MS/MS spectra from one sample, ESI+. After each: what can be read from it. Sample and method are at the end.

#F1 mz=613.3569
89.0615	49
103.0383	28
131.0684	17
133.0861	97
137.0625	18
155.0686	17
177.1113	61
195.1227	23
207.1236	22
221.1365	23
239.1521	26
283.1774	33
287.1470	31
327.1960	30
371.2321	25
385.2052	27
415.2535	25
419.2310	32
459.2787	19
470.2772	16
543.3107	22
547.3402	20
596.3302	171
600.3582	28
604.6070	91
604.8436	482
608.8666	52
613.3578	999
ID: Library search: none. No confident formula. Precursor loses NH3 to 596.3302. By mass alone: 103.0383 C4H7O3+. Elutes at 0.3 min.

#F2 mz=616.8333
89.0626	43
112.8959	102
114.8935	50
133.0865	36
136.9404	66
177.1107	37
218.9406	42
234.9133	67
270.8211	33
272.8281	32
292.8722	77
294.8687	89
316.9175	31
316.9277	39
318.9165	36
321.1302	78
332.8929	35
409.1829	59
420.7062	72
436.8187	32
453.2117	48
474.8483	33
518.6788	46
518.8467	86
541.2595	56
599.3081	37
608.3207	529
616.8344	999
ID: Likely inorganic or metal-containing ion. Elutes at 0.4 min.

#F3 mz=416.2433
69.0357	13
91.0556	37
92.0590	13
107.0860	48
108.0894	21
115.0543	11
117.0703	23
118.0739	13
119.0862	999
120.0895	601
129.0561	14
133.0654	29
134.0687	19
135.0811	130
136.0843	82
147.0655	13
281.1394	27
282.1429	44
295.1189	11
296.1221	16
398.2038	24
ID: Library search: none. No confident formula. By mass alone: 135.0811 C9H11O+, 119.0862 C9H11+. Elutes at 0.7 min.

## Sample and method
Organism: Homo sapiens
Sample metadata: method: positive ion mode; material: white adipose tissue; treatment: vehicle control (untreated)
Data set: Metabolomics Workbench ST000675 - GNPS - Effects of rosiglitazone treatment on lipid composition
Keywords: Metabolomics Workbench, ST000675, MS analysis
